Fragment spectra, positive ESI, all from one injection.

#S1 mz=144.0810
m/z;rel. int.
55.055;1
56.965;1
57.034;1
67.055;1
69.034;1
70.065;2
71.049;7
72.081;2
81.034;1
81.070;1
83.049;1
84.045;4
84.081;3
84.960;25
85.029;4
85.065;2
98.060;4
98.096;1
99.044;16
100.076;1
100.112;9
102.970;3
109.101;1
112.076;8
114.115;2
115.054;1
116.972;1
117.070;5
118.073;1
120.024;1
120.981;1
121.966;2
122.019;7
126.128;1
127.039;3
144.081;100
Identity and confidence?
Ion formula probably C10H10N+. This ion alone may not settle the call. Eluted at 82 s.

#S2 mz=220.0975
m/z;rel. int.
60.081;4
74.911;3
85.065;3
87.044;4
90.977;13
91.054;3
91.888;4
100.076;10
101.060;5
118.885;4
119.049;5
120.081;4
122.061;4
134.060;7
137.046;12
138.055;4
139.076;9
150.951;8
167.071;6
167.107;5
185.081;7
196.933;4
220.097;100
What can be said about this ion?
Ion formula C12H14NO3+; adduct and structure open. This scan alone may not settle the call. (p = 0.98). Eluted at 58 s.
Peak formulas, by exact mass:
85.065 C5H9O+
87.044 C4H7O2+
91.054 C7H7+
100.076 C5H10NO+
101.060 C5H9O2+
119.049 C8H7O+
120.081 C8H10N+
122.061 C7H8NO+
134.060 C8H8NO+
138.055 C7H8NO2+
139.076 C8H11O2+
167.071 C9H11O3+
220.097 C12H14NO3+ (precursor)

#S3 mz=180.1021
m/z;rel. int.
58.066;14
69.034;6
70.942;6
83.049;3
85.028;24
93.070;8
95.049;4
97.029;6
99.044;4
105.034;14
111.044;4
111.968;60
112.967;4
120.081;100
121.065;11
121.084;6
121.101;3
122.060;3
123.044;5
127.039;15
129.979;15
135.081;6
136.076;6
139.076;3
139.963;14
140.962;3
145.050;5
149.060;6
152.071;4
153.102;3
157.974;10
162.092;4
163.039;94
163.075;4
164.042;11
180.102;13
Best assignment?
Likely formula C10H13NO2 ([M+H]+, ion C10H14NO2+). Some main peaks are unassigned, so the spectrum may be mixed. Eluted at 84 s.

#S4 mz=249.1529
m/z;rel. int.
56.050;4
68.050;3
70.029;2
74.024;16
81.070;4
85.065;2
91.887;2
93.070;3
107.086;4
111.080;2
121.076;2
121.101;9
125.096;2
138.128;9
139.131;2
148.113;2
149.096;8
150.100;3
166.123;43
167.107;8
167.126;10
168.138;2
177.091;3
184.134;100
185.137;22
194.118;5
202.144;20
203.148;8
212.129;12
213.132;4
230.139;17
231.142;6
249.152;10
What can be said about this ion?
Unassigned. Eluted at 97 s.

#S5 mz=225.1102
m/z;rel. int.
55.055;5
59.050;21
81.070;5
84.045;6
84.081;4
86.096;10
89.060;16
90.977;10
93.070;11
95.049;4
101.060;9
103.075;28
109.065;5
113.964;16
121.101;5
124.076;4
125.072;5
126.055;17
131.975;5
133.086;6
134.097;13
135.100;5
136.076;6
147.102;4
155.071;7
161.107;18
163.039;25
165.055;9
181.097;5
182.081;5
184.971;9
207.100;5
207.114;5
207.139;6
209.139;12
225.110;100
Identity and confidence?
Precursor loses H2O to 207.100. Small ions: 161.107 C10H13N2+, 155.071 C8H11O3+, 147.102 C7H15O3+, 134.097 C9H12N+, 133.086 C6H13O3+, 121.101 C9H13+, 109.065 C7H9O+, 103.075 C5H11O2+, 101.060 C5H9O2+, 93.070 C7H9+, 89.060 C4H9O2+, 86.096 C5H12N+, 84.081 C5H10N+, 81.070 C6H9+, 59.050 C3H7O+, 55.055 C4H7+. Commonly read as 133.086 (polyethylene glycol unit), 89.060 (polyethylene glycol unit), 86.096 (leucine or isoleucine immonium), though other structures fit. Eluted at 84 s.

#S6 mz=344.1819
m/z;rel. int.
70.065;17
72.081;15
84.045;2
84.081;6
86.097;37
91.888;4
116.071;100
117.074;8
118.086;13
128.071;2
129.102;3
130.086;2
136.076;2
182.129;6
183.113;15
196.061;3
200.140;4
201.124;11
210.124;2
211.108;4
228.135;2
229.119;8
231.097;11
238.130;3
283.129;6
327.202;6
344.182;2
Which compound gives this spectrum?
Tentatively Leu-Asp-Pro, CC(C)CC(N)C(=O)NC(CC(=O)O)C(=O)N1CCCC1C(=O)O or a related isomer (C15H25N3O6, [M+H]+). (p = 0.51). Eluted at 47 s.
Possible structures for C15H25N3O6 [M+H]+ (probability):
Leu-Asp-Pro, CC(C)CC(N)C(=O)NC(CC(=O)O)C(=O)N1CCCC1C(=O)O (0.17)
Ile-Asp-Pro, CCC(C)C(N)C(=O)NC(CC(=O)O)C(=O)N1CCCC1C(=O)O (0.06)
none of these (0.77)
Peak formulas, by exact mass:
70.065 C4H8N+
72.081 C4H10N+
84.081 C5H10N+
86.097 C5H12N+
116.071 C5H10NO2+
118.086 C5H12NO2+
182.129 C9H16N3O+
183.113 C9H15N2O2+
201.124 C9H17N2O3+
211.108 C10H15N2O3+
229.119 C10H17N2O4+
231.097 C9H15N2O5+
283.129 C13H19N2O5+
344.182 C15H26N3O6+ (precursor)

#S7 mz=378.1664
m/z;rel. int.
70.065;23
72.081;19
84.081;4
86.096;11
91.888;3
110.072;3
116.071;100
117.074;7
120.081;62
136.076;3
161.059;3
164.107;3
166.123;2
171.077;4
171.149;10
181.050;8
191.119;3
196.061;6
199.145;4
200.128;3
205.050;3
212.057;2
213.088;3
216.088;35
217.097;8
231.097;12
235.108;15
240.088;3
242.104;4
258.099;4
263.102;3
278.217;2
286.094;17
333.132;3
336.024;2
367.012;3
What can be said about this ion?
[M+H]+ of C18H23N3O6; probably Phe-Asp-Pro, NC(Cc1ccccc1)C(=O)NC(CC(=O)O)C(=O)N1CCCC1C(=O)O or a near isomer. (p = 0.71). Eluted at 120 s.
Possible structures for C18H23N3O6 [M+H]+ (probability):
Phe-Asp-Pro, NC(Cc1ccccc1)C(=O)NC(CC(=O)O)C(=O)N1CCCC1C(=O)O (0.71)
none of these (0.29)
Peak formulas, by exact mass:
70.065 C4H8N+
72.081 C4H10N+
86.096 C5H12N+
116.071 C5H10NO2+
120.081 C8H10N+
171.077 C7H11N2O3+
171.149 C9H19N2O+
181.050 C9H9O4+
196.061 C9H10NO4+
217.097 C12H13N2O2+
231.097 C9H15N2O5+
235.108 C12H15N2O3+

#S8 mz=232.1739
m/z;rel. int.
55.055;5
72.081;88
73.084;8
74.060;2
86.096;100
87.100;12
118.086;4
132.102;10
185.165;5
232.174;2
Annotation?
Tentatively ValylIsoleucine, CCC(C)C(NC(=O)C(N)C(C)C)C(=O)O or a related isomer (C11H22N2O3, [M+H]+). The selected precursor is its M+1 isotope peak. (p = 0.51). Eluted at 55 s.

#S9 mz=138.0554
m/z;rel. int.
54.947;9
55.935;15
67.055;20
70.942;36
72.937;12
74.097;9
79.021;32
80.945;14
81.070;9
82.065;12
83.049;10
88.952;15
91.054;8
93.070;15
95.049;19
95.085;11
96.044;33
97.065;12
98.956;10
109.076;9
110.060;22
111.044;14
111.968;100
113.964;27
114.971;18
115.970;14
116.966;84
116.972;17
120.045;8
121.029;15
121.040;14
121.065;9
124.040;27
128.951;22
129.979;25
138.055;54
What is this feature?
Ion formula probably C7H8NO2+. Some main peaks are unassigned, so the spectrum may be mixed. Eluted at 100 s.

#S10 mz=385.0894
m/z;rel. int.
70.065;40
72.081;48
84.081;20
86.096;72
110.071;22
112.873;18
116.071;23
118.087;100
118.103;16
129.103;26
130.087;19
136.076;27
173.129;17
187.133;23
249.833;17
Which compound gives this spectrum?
Small ions: 173.129 C8H17N2O2+, 136.076 C8H10NO+, 130.087 C6H12NO2+, 129.103 C6H13N2O+, 118.087 C5H12NO2+, 116.071 C5H10NO2+, 110.071 C5H8N3+, 86.096 C5H12N+, 84.081 C5H10N+, 72.081 C4H10N+, 70.065 C4H8N+. Commonly read as 136.076 (tyrosine immonium), 110.071 (histidine immonium), 86.096 (leucine or isoleucine immonium), though other structures fit. Eluted at 126 s.

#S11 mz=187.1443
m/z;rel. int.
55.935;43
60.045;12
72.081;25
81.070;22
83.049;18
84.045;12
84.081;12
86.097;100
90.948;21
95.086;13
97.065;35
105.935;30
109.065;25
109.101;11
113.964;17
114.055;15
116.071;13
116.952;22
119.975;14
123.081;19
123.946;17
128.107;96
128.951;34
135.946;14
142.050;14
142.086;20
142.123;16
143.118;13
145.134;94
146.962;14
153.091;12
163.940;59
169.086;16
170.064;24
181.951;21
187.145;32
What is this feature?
[M+H]+ of C9H18N2O2; probably N-(5-acetamidopentyl)acetamide, CC(=O)NCCCCCNC(C)=O or a near isomer. (p = 0.87). Eluted at 45 s.
Possible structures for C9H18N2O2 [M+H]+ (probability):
N-(5-acetamidopentyl)acetamide, CC(=O)NCCCCCNC(C)=O (0.44)
none of these (0.56)
Peak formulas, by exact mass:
60.045 C2H6NO+
72.081 C4H10N+
81.070 C6H9+
83.049 C5H7O+
84.045 C4H6NO+
84.081 C5H10N+
86.097 C5H12N+
95.086 C7H11+
97.065 C6H9O+
109.065 C7H9O+
109.101 C8H13+
114.055 C5H8NO2+
116.071 C5H10NO2+
123.081 C8H11O+
128.107 C7H14NO+
142.086 C7H12NO2+
142.123 C8H16NO+
143.118 C7H15N2O+
145.134 C7H17N2O+
187.145 C9H19N2O2+ (precursor)

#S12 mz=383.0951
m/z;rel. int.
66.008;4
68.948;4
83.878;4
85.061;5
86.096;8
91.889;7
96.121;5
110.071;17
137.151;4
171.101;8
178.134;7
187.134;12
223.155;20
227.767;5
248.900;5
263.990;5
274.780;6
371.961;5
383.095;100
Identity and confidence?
Small ions: 171.101 C9H15O3+, 110.071 C5H8N3+, 86.096 C5H12N+. Commonly read as 110.071 (histidine immonium), 86.096 (leucine or isoleucine immonium), though other structures fit. Eluted at 113 s.

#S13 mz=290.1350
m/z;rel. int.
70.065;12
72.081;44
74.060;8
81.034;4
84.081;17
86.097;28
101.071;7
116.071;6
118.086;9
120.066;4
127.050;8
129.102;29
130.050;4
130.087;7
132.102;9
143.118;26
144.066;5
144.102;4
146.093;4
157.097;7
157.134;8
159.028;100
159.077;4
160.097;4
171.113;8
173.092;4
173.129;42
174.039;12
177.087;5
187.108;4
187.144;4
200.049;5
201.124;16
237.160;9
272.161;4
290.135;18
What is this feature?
Likely formula C11H19N3O6 ([M+H]+, ion C11H20N3O6+). (p = 0.78). Eluted at 22 s.
Peak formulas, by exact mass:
70.065 C4H8N+
72.081 C4H10N+
74.060 C3H8NO+
81.034 C5H5O+
84.081 C5H10N+
86.097 C5H12N+
101.071 C4H9N2O+
116.071 C5H10NO2+
118.086 C5H12NO2+
120.066 C4H10NO3+
127.050 C5H7N2O2+
129.102 C6H13N2O+
130.087 C6H12NO2+
132.102 C6H14NO2+
143.118 C7H15N2O+
144.066 C6H10NO3+
146.093 C5H12N3O2+
157.097 C7H13N2O2+
157.134 C8H17N2O+
159.028 C4H5N3O4+•
160.097 C7H14NO3+
171.113 C8H15N2O2+
173.092 C7H13N2O3+
173.129 C8H17N2O2+
174.039 C6H8NO5+
177.087 C6H13N2O4+
187.144 C9H19N2O2+
201.124 C9H17N2O3+
290.135 C11H20N3O6+ (precursor)

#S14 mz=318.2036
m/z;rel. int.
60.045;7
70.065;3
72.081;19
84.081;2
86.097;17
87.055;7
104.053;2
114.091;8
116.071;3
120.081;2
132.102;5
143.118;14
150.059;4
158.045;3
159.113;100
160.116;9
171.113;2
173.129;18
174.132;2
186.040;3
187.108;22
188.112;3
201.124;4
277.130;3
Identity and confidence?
Tentatively Ser-Val-Leu, CC(C)CC(NC(=O)C(NC(=O)C(N)CO)C(C)C)C(=O)O or a related isomer (C14H27N3O5, [M+H]+). Likely class: Carboxylic acids and derivatives. (p = 0.51). Eluted at 127 s.
Possible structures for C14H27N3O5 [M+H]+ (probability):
Ser-Val-Ile, CCC(C)C(NC(=O)C(NC(=O)C(N)CO)C(C)C)C(=O)O (0.20)
Ser-Val-Leu, CC(C)CC(NC(=O)C(NC(=O)C(N)CO)C(C)C)C(=O)O (0.15)
Ser-Leu-Val, CC(C)CC(NC(=O)C(N)CO)C(=O)NC(C(=O)O)C(C)C (0.07)
none of these (0.58)
Peak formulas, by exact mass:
60.045 C2H6NO+
72.081 C4H10N+
86.097 C5H12N+
87.055 C3H7N2O+
114.091 C6H12NO+
132.102 C6H14NO2+
143.118 C7H15N2O+
159.113 C7H15N2O2+
173.129 C8H17N2O2+
187.108 C8H15N2O3+

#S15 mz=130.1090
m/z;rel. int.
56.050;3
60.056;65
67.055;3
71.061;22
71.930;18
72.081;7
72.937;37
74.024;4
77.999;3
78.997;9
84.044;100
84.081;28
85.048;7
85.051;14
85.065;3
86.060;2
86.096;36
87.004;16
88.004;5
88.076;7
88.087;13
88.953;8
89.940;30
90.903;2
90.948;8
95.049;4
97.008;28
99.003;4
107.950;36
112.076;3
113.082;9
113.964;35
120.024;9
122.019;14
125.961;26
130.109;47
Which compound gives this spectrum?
Likely formula C4H11N5 ([M+H]+, ion C4H12N5+). Some main peaks are unassigned, so the spectrum may be mixed. Eluted at 3 s.

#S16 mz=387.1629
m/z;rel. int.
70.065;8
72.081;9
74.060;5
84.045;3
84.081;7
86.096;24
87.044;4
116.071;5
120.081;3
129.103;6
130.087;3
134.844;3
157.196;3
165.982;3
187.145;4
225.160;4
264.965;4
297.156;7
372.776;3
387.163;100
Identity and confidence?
Small ions: 130.087 C6H12NO2+, 129.103 C6H13N2O+, 120.081 C8H10N+, 116.071 C5H10NO2+, 87.044 C4H7O2+, 86.096 C5H12N+, 84.081 C5H10N+, 84.045 C4H6NO+, 74.060 C3H8NO+, 72.081 C4H10N+, 70.065 C4H8N+. Commonly read as 86.096 (leucine or isoleucine immonium), 84.081 (lysine or pipecolate immonium), 70.065 (proline immonium), though other structures fit. Ranked ion formulas (unconfirmed): C14H23N6O7+ (80% of fragment height). Eluted at 125 s.
